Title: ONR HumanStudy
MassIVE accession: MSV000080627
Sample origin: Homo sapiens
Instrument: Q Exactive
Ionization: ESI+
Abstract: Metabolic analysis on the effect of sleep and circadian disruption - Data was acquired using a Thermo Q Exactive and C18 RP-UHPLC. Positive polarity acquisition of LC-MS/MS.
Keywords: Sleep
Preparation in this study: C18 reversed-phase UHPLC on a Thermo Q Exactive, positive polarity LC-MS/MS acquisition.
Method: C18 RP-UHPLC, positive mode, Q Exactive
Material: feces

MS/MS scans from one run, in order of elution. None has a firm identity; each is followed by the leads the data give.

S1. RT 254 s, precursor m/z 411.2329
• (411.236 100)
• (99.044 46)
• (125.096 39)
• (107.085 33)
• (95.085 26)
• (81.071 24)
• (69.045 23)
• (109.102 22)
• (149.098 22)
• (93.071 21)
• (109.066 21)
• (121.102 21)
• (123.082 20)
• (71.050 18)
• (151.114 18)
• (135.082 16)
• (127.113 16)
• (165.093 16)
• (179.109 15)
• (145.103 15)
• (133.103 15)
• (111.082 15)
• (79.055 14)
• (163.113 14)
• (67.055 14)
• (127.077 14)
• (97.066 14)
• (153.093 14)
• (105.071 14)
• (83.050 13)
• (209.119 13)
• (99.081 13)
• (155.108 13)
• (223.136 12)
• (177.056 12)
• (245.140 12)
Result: Fragments with one fitting formula: 121.102 C9H13+, 111.082 C7H11O+, 109.102 C8H13+, 109.066 C7H9O+, 107.085 C8H11+, 105.071 C8H9+, 99.081 C6H11O+, 97.066 C6H9O+, 95.085 C7H11+, 93.071 C7H9+, 83.050 C5H7O+, 81.071 C6H9+, 79.055 C6H7+, 71.050 C4H7O+, 69.045 C3H5N2+, 67.055 C5H7+.

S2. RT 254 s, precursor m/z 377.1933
• (377.193 100) precursor
• (183.101 26) C10H15O3+
• (211.094 21) C9H16NaO4+
• (125.096 14)
• (155.107 13) C9H15O2+
• (95.085 12) C7H11+
• (109.101 11) C8H13+
• (189.089 10) C10H14NaO2+
• (209.117 9) C12H17O3+
• (123.080 9)
• (133.101 9) C10H13+
• (107.086 8) C8H11+
• (165.091 8) C10H13O2+
• (127.113 8)
• (81.071 7) C6H9+
• (93.071 7) C7H9+
• (99.081 7) C6H11O+
• (149.098 6)
• (167.109 6)
• (85.066 6) C5H9O+
• (121.103 6)
• (71.086 6) C5H11+
• (173.120 5)
• (137.098 5)
• (99.045 5) C5H7O2+
• (189.114 5)
• (125.061 5)
• (135.082 5)
• (67.055 5) C5H7+
• (97.066 5) C6H9O+
• (97.102 5) C7H13+
• (109.066 5) C7H9O+
• (147.119 5)
• (184.107 5)
• (83.086 5) C6H11+
• (153.093 4)
Result: Ion C19H30NaO6+, likely [M+Na]+ of C19H30O6; structure open. This ion alone may not settle the call.

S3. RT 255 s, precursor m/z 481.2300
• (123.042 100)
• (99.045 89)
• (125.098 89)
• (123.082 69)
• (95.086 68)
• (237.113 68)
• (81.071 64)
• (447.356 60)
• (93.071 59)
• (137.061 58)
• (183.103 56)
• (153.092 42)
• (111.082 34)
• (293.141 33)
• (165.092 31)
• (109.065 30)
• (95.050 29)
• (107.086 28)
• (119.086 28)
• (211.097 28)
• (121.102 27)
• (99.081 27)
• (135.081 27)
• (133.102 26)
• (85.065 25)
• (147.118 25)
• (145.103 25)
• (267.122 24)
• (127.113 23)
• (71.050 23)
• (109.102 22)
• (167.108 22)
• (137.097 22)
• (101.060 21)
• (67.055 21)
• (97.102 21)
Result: Fragments with one fitting formula: 165.092 C10H13O2+, 137.097 C9H13O+, 135.081 C9H11O+, 133.102 C10H13+, 121.102 C9H13+, 119.086 C9H11+, 111.082 C7H11O+, 109.102 C8H13+, 109.065 C7H9O+, 107.086 C8H11+, 101.060 C5H9O2+, 99.081 C6H11O+, 99.045 C5H7O2+, 97.102 C7H13+, 95.086 C7H11+, 95.050 C6H7O+, 93.071 C7H9+, 81.071 C6H9+, 71.050 C4H7O+, 67.055 C5H7+.

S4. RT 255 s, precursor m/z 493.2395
• (493.240 100) precursor
• (249.109 75) C12H18NaO4+
• (305.135 27) C15H22NaO5+
• (250.113 11)
• (125.096 9)
• (189.112 7) C9H17O4+
• (306.138 6)
• (267.120 5) C12H20NaO5+
• (97.101 5) C7H13+
• (167.070 5) C9H11O3+
• (227.128 5) C12H19O4+
• (107.085 4) C8H11+
• (211.094 4) C9H16NaO4+
• (163.112 4) C11H15O+
• (245.137 3)
Result: Ion C24H38NaO9+, likely [M+Na]+ of C24H38O9; structure open.

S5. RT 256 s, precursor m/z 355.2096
• (167.107 100) C10H15O2+
• (107.086 78) C8H11+
• (125.096 26)
• (81.070 25) C6H9+
• (93.070 24) C7H9+
• (95.086 22) C7H11+
• (189.113 22) C9H17O4+
• (121.101 21) C9H13+
• (277.215 21) C18H29O2+ (loss of CH2O4)
• (67.055 21) C5H7+
• (97.101 18) C7H13+
• (109.101 17) C8H13+
• (149.098 17)
• (83.086 14) C6H11+
• (123.081 14)
• (308.899 13)
• (71.086 13) C5H11+
• (168.110 13)
• (99.080 12) C6H11O+
• (295.231 12)
• (133.101 11) C10H13+
• (111.081 11) C7H11O+
• (177.130 10)
• (97.066 10) C6H9O+
• (135.082 9)
• (55.055 9) C4H7+
• (105.071 9) C8H9+
• (119.087 8)
• (151.113 8)
• (153.093 8)
• (69.071 8) C5H9+
• (109.066 8) C7H9O+
• (135.119 8)
• (79.055 8) C6H7+
• (108.090 8)
• (165.093 8)
Result: Ion C19H31O6+, likely [M+H]+ of C19H30O6; structure open.

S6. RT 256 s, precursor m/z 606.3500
• (227.128 100) C12H19O4+
• (125.096 89)
• (189.112 75) C9H17O4+
• (139.076 72) C8H11O2+
• (97.101 54) C7H13+
• (415.233 51) C21H35O8+
• (97.065 40) C6H9O+
• (245.138 34) C12H21O5+
• (167.070 31) C9H11O3+
• (95.086 26) C7H11+
• (93.070 25) C7H9+
• (83.086 25) C6H11+
• (111.080 25) C7H11O+
• (107.086 23) C8H11+
• (81.070 21) C6H9+
• (55.055 19) C4H7+
• (228.135 19)
• (123.082 19)
• (213.116 18)
• (369.234 18)
• (387.246 18)
• (171.104 18)
• (67.055 15) C5H7+
• (383.213 13)
• (401.224 13)
• (153.093 13)
• (135.082 13)
• (397.230 12)
• (59.050 12) C3H7O+
• (79.055 12) C6H7+
• (121.066 11) C8H9O+
• (157.088 11)
• (175.099 11)
• (126.100 10)
• (429.217 9)
• (143.108 9) C8H15O2+
Result: Ion formula probably C29H52NO12+.

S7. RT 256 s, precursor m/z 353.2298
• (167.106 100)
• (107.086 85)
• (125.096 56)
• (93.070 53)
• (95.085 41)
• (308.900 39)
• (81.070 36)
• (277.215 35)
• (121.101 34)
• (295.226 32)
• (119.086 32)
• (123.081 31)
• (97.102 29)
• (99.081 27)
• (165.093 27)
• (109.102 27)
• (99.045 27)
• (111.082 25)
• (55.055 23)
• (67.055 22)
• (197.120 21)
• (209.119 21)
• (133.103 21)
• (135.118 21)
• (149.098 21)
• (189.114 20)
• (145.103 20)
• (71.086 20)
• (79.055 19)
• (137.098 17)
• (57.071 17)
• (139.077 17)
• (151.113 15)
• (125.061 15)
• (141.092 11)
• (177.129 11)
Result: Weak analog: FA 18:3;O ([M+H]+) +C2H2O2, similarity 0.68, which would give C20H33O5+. Tentative formulas, best first: C20H33O5+, score 0.34. Fragments with one fitting formula: 151.113 C10H15O+, 141.092 C8H13O2+, 139.077 C8H11O2+, 125.061 C7H9O2+, 121.101 C9H13+, 119.086 C9H11+, 109.102 C8H13+, 107.086 C8H11+, 99.081 C6H11O+, 99.045 C5H7O2+, 97.102 C7H13+, 95.085 C7H11+, 93.070 C7H9+, 81.070 C6H9+, 79.055 C6H7+, 71.086 C5H11+, 67.055 C5H7+, 57.071 C4H9+, 55.055 C4H7+.

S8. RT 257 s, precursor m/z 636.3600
• (227.128 100) C12H19O4+
• (125.096 74)
• (189.113 51) C9H17O4+
• (97.101 45) C7H13+
• (245.139 38) C12H21O5+
• (415.232 37) C21H35O8+
• (413.225 27)
• (123.082 25)
• (151.077 23)
• (95.086 21) C7H11+
• (107.087 21) C8H11+
• (83.086 18) C6H11+
• (171.104 18)
• (228.134 18)
• (81.071 17) C6H9+
• (414.226 15)
• (153.093 15)
• (126.100 14)
• (397.225 14) C21H33O7+
• (213.114 12)
• (177.056 9)
• (93.070 8) C7H9+
• (55.055 8) C4H7+
• (79.055 8) C6H7+
• (167.108 7)
• (225.115 7)
• (141.092 7) C8H13O2+
• (447.359 6)
• (175.100 6)
• (416.241 5)
• (287.150 5) C14H23O6+
• (109.102 5) C8H13+
• (151.114 5)
• (59.050 5) C3H7O+
• (195.105 5)
• (167.073 5)
Result: Ion formula probably C30H54NO13+.

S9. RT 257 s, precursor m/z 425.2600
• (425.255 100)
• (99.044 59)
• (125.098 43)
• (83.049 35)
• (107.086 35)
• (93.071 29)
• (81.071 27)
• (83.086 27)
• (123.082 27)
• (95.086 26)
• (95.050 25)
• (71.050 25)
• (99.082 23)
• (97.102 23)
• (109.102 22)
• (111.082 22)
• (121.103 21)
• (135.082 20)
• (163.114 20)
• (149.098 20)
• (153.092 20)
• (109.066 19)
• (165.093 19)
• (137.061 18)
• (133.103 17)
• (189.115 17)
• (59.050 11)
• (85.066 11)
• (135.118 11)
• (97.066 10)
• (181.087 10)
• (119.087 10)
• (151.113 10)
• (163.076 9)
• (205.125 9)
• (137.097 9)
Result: Fragments with one fitting formula: 137.097 C9H13O+, 135.118 C10H15+, 119.087 C9H11+, 111.082 C7H11O+, 109.102 C8H13+, 109.066 C7H9O+, 107.086 C8H11+, 99.082 C6H11O+, 97.102 C7H13+, 97.066 C6H9O+, 95.086 C7H11+, 95.050 C6H7O+, 93.071 C7H9+, 85.066 C5H9O+, 83.086 C6H11+, 81.071 C6H9+, 71.050 C4H7O+, 59.050 C3H7O+.

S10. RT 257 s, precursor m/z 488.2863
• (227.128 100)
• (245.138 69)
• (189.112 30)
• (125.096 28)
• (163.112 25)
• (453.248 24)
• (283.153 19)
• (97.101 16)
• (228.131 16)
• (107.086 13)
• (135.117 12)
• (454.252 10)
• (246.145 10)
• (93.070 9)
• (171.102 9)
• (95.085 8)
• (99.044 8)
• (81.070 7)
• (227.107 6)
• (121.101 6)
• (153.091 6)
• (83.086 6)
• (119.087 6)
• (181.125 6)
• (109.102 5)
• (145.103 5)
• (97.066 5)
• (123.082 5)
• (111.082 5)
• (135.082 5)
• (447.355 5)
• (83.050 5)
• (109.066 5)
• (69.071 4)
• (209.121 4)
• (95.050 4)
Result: Tentative formulas, best first: C24H42NO9+, score 0.40. Mass differences fit H2O + NH3 to 453.248. Fragments with one fitting formula: 135.117 C10H15+, 121.101 C9H13+, 109.102 C8H13+, 107.086 C8H11+, 97.101 C7H13+, 95.085 C7H11+, 93.070 C7H9+, 83.086 C6H11+, 81.070 C6H9+.

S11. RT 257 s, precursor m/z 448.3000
• (189.112 100) C9H17O4+
• (125.096 82)
• (243.126 78)
• (245.138 76) C12H21O5+
• (227.128 65) C12H19O4+
• (97.101 45) C7H13+
• (243.162 34)
• (413.253 30)
• (123.117 22) C9H15+
• (83.086 21) C6H11+
• (171.102 20) C9H15O3+
• (187.133 20) C10H19O3+
• (107.086 18) C8H11+
• (81.070 17) C6H9+
• (93.070 15) C7H9+
• (133.103 14)
• (135.082 14)
• (67.055 14) C5H7+
• (244.125 13)
• (55.055 13) C4H7+
• (153.093 12)
• (261.150 12)
• (99.045 11) C5H7O2+
• (143.109 11)
• (95.086 11) C7H11+
• (246.145 10) C13H21NNaO2+
• (111.082 10) C7H11O+
• (190.118 9)
• (213.115 9)
• (133.066 9) C9H9O+
• (83.050 9) C5H7O+
• (109.102 8) C8H13+
• (228.134 8) C13H19NNaO+
• (119.087 8)
• (109.066 8) C7H9O+
• (414.264 8)
Result: Ion formula probably C24H43NNaO5+. This ion alone may not settle the call.

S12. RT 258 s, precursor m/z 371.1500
• (125.096 100)
• (189.115 91)
• (177.055 63) C10H9O3+
• (97.101 63) C7H13+
• (193.086 58) C11H13O3+
• (371.154 45)
• (107.086 43) C8H11+
• (167.107 40) C10H15O2+
• (95.085 39) C7H11+
• (167.073 39)
• (83.086 38) C6H11+
• (93.070 36) C7H9+
• (189.094 36)
• (81.071 34) C6H9+
• (99.081 31) C6H11O+
• (109.101 29) C8H13+
• (67.055 27) C5H7+
• (149.061 25)
• (55.055 25) C4H7+
• (69.071 24) C5H9+
• (337.205 23)
• (181.052 23)
• (171.104 22)
• (151.114 22)
• (71.086 22) C5H11+
• (155.109 22)
• (121.103 21)
• (99.045 21) C5H7O2+
• (217.090 21)
• (123.082 20)
• (109.066 20) C7H9O+
• (57.071 19) C4H9+
• (163.078 19)
• (85.029 19) C4H5O2+
• (149.098 18)
• (135.082 18)
Result: Ion formula probably C21H23O6+. A better scan would help confirm this.

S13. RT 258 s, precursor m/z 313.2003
• (125.096 100)
• (97.101 88) C7H13+
• (189.112 81) C9H17O4+
• (107.049 62) C7H7O+
• (95.085 32) C7H11+
• (83.086 30) C6H11+
• (279.195 30)
• (107.085 29) C8H11+
• (81.070 25) C6H9+
• (55.055 22) C4H7+
• (71.086 20) C5H11+
• (99.080 20) C6H11O+
• (109.101 18) C8H13+
• (121.101 17) C9H13+
• (67.055 16) C5H7+
• (79.054 15) C6H7+
• (93.070 14) C7H9+
• (153.091 14) C9H13O2+
• (171.102 14) C9H15O3+
• (135.080 14) C9H11O+
• (113.096 12) C7H13O+
• (69.070 12) C5H9+
• (277.184 11)
• (151.112 11) C10H15O+
• (143.109 11)
• (126.100 10)
• (147.119 10)
• (119.087 9)
• (261.189 9)
• (133.102 9) C10H13+
• (135.117 9) C10H15+
• (190.116 9)
• (123.082 8)
• (111.082 8) C7H11O+
• (137.098 8)
• (97.066 8) C6H9O+
Result: Ion formula probably C17H29O5+.

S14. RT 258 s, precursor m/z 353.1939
• (353.199 100) precursor
• (308.899 5)
• (95.085 5) C7H11+
• (107.085 5) C8H11+
• (93.070 5) C7H9+
• (167.107 5) C10H15O2+
• (81.070 5) C6H9+
• (125.097 4)
• (71.086 4) C5H11+
• (209.117 4) C12H17O3+
• (165.093 3)
• (123.082 3)
• (109.102 3) C8H13+
• (99.081 3) C6H11O+
• (99.045 3) C5H7O2+
• (67.055 3) C5H7+
• (83.086 2) C6H11+
• (97.102 2) C7H13+
• (121.102 2) C9H13+
• (85.066 2) C5H9O+
• (133.103 2)
• (137.098 2)
• (149.098 2)
• (111.081 2) C7H11O+
• (147.118 2) C11H15+
• (163.113 2) C11H15O+
• (335.225 2)
• (119.086 1) C9H11+
• (151.113 1) C10H15O+
• (105.070 1) C8H9+
• (71.050 1) C4H7O+
• (239.128 1) C13H19O4+
• (79.055 1) C6H7+
• (197.119 1)
• (165.129 1)
• (125.061 1) C7H9O2+
Result: Ion C19H29O6+, likely [M+H]+ of C19H28O6; structure open. A better scan would help confirm this.

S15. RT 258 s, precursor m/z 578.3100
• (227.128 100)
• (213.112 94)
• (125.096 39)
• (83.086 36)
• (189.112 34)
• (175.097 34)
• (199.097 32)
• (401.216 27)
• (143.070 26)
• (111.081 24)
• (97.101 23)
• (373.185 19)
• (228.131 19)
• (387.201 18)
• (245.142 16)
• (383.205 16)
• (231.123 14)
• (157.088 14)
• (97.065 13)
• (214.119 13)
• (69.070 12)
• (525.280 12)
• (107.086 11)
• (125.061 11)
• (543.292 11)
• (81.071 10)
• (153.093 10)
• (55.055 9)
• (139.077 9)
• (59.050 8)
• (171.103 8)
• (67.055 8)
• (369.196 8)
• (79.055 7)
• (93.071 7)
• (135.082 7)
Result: Tentative formulas, best first: C27H49NO10P+, score 0.18. Fragments with one fitting formula: 125.061 C7H9O2+, 107.086 C8H11+, 97.101 C7H13+, 93.071 C7H9+, 83.086 C6H11+, 81.071 C6H9+, 79.055 C6H7+, 69.070 C5H9+, 67.055 C5H7+, 59.050 C3H7O+, 55.055 C4H7+.

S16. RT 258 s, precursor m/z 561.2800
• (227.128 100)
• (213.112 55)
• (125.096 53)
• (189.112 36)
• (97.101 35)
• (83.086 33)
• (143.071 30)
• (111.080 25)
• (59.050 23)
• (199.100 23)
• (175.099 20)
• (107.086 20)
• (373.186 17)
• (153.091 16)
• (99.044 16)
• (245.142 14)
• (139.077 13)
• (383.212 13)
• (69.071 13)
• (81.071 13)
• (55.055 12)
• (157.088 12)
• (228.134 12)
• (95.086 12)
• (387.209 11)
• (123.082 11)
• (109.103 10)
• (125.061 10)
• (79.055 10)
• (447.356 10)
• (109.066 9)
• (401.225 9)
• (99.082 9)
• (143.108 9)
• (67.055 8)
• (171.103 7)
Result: Fragments with one fitting formula: 109.066 C7H9O+, 107.086 C8H11+, 99.082 C6H11O+, 97.101 C7H13+, 95.086 C7H11+, 83.086 C6H11+, 81.071 C6H9+, 79.055 C6H7+, 69.071 C5H9+, 67.055 C5H7+, 59.050 C3H7O+, 55.055 C4H7+.
